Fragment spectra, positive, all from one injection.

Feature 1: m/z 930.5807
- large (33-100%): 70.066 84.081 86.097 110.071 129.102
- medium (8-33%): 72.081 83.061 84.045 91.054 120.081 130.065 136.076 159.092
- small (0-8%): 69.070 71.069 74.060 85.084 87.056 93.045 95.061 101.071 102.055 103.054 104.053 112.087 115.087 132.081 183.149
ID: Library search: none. No formula scored well. Low-mass fragments fit 159.092 C10H11N2+, 120.081 C8H10N+, 110.071 C5H8N3+, 86.097 C5H12N+, 84.081 C5H10N+, 84.045 C4H6NO+, 72.081 C4H10N+, 70.066 C4H8N+. Often a marker: 120.081 (phenylalanine immonium), 110.071 (histidine immonium), 86.097 (leucine or isoleucine immonium); isomers are possible. Retention 6.0 min.

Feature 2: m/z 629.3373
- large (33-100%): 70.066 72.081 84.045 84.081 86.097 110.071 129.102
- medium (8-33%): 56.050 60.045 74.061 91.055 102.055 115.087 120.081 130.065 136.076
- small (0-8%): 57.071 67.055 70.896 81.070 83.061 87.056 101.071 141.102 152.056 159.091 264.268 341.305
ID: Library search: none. No formula scored well. Low-mass fragments fit 120.081 C8H10N+, 110.071 C5H8N3+, 86.097 C5H12N+, 84.081 C5H10N+, 84.045 C4H6NO+, 72.081 C4H10N+, 70.066 C4H8N+, 56.050 C3H6N+. Often a marker: 120.081 (phenylalanine immonium), 110.071 (histidine immonium), 86.097 (leucine or isoleucine immonium); isomers are possible. Retention 6.0 min.

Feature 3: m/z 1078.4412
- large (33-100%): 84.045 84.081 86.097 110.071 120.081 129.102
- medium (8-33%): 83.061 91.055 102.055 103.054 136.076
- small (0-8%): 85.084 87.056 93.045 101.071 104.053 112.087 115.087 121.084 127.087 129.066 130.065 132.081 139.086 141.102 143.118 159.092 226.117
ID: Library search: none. No formula scored well. Low-mass fragments fit 120.081 C8H10N+, 110.071 C5H8N3+, 102.055 C4H8NO2+, 91.055 C7H7+, 86.097 C5H12N+, 84.081 C5H10N+, 84.045 C4H6NO+, 83.061 C4H7N2+. Often a marker: 120.081 (phenylalanine immonium), 110.071 (histidine immonium), 86.097 (leucine or isoleucine immonium); isomers are possible. Retention 6.1 min.

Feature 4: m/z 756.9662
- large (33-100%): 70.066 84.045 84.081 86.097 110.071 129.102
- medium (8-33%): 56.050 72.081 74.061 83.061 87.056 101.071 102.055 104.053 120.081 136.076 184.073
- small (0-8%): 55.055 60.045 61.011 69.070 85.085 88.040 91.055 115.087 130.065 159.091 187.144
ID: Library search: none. No formula scored well. Low-mass fragments fit 120.081 C8H10N+, 110.071 C5H8N3+, 86.097 C5H12N+, 84.081 C5H10N+, 84.045 C4H6NO+, 72.081 C4H10N+, 70.066 C4H8N+, 56.050 C3H6N+. Often a marker: 120.081 (phenylalanine immonium), 110.071 (histidine immonium), 84.081 (lysine or pipecolate immonium); isomers are possible. Retention 6.1 min.

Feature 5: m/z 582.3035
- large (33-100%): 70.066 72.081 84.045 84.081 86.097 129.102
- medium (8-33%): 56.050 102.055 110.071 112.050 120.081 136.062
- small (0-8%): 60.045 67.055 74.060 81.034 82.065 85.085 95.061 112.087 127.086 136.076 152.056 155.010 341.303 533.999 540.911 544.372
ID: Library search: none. No formula scored well. Low-mass fragments fit 110.071 C5H8N3+, 102.055 C4H8NO2+, 86.097 C5H12N+, 84.081 C5H10N+, 84.045 C4H6NO+, 72.081 C4H10N+, 70.066 C4H8N+, 56.050 C3H6N+. Often a marker: 110.071 (histidine immonium), 86.097 (leucine or isoleucine immonium), 84.081 (lysine or pipecolate immonium); isomers are possible. Retention 6.1 min.

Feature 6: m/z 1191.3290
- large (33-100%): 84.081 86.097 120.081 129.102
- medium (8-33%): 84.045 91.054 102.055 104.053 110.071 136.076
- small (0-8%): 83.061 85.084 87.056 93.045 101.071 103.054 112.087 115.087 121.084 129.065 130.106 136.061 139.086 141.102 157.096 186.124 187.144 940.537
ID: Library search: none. No formula scored well. Low-mass fragments fit 120.081 C8H10N+, 110.071 C5H8N3+, 102.055 C4H8NO2+, 101.071 C4H9N2O+, 91.054 C7H7+, 86.097 C5H12N+, 84.081 C5H10N+, 84.045 C4H6NO+. Often a marker: 120.081 (phenylalanine immonium), 110.071 (histidine immonium), 86.097 (leucine or isoleucine immonium); isomers are possible. Retention 6.2 min.

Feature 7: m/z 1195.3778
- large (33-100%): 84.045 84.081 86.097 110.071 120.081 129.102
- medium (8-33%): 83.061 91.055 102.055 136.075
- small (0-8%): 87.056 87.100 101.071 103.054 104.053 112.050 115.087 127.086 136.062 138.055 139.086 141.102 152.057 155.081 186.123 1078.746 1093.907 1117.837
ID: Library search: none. No formula scored well. Low-mass fragments fit 120.081 C8H10N+, 110.071 C5H8N3+, 102.055 C4H8NO2+, 91.055 C7H7+, 86.097 C5H12N+, 84.081 C5H10N+, 84.045 C4H6NO+, 83.061 C4H7N2+. Often a marker: 120.081 (phenylalanine immonium), 110.071 (histidine immonium), 86.097 (leucine or isoleucine immonium); isomers are possible. Retention 6.2 min.

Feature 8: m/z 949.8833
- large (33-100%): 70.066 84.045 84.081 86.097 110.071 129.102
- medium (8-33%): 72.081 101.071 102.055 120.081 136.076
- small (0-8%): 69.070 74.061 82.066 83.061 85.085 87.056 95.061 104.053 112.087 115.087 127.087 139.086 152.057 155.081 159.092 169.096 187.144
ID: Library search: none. No formula scored well. Low-mass fragments fit 120.081 C8H10N+, 110.071 C5H8N3+, 101.071 C4H9N2O+, 86.097 C5H12N+, 84.081 C5H10N+, 84.045 C4H6NO+, 72.081 C4H10N+, 70.066 C4H8N+. Often a marker: 120.081 (phenylalanine immonium), 110.071 (histidine immonium), 86.097 (leucine or isoleucine immonium); isomers are possible. Retention 6.2 min.

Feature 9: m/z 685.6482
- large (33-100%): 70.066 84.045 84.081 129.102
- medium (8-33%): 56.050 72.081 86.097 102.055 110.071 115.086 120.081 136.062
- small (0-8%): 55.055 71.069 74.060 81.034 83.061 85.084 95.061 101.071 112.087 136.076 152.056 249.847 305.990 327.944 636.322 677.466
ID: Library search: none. No formula scored well. Low-mass fragments fit 110.071 C5H8N3+, 102.055 C4H8NO2+, 86.097 C5H12N+, 84.081 C5H10N+, 84.045 C4H6NO+, 72.081 C4H10N+, 70.066 C4H8N+, 56.050 C3H6N+. Often a marker: 110.071 (histidine immonium), 86.097 (leucine or isoleucine immonium), 84.081 (lysine or pipecolate immonium); isomers are possible. Retention 6.2 min.

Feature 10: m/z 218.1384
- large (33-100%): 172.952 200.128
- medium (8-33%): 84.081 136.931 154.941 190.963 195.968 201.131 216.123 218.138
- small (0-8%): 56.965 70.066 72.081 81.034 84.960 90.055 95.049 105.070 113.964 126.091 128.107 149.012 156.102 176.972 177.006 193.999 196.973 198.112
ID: Assigned ions: 200.128 C10H18NO3+, 84.081 C5H10N+. Best ion formula, uncertain: C10H20NO4+. Retention 6.2 min.

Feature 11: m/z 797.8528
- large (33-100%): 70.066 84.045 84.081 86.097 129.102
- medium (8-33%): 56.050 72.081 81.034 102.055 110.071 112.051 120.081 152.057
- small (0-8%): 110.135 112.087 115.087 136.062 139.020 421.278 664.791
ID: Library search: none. No formula scored well. Low-mass fragments fit 129.102 C6H13N2O+, 112.051 C4H6N3O+, 110.071 C5H8N3+, 86.097 C5H12N+, 84.081 C5H10N+, 84.045 C4H6NO+, 81.034 C5H5O+, 70.066 C4H8N+. Often a marker: 110.071 (histidine immonium), 86.097 (leucine or isoleucine immonium), 84.081 (lysine or pipecolate immonium); isomers are possible. Retention 6.3 min.

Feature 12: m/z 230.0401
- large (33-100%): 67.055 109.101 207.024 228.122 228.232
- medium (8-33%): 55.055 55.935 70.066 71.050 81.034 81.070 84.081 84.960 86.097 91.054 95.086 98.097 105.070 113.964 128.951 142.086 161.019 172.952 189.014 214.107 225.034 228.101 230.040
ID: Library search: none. No formula scored well. Retention 6.5 min.

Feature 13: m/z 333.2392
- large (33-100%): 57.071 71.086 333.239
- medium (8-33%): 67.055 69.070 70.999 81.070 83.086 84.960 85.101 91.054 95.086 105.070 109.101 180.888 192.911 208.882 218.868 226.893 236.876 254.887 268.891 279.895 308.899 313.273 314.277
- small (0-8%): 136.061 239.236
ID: Best ion formula, uncertain: C19H34NaO3+. Another ion of the same compound would help confirm this. Retention 6.6 min.

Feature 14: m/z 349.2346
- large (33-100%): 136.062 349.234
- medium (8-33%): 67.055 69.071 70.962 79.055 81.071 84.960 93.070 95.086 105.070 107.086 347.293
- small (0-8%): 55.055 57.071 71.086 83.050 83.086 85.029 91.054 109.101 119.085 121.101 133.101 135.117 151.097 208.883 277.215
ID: Main product ions: 95.086 C7H11+, 93.070 C7H9+, 67.055 C5H7+. C19H34NaO4+; most likely C19H34O4 as [M+Na]+. No structure assigned. (p = 0.88). Retention 6.7 min.

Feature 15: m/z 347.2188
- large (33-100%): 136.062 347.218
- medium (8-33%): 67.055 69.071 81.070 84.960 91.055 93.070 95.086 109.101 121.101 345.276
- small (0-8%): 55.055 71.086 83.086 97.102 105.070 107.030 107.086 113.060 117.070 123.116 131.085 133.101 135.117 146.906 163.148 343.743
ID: Best ion formula, uncertain: C19H32NaO4+. (p = 0.72). Retention 6.8 min.

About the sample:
Organism or sample type: Mus musculus
Acquired on: Q Exactive Plus
Preparation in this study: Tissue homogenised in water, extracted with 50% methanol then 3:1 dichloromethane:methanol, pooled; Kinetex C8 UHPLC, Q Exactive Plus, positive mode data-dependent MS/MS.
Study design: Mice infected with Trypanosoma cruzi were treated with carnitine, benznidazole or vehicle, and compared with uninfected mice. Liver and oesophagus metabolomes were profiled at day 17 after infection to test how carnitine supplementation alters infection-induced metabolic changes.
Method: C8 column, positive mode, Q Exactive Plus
Material: liver
Time: 17 days after infection
Treatment: infected, carnitine
Health: acute Chagas disease
Strain: C3H/HeJ
Study: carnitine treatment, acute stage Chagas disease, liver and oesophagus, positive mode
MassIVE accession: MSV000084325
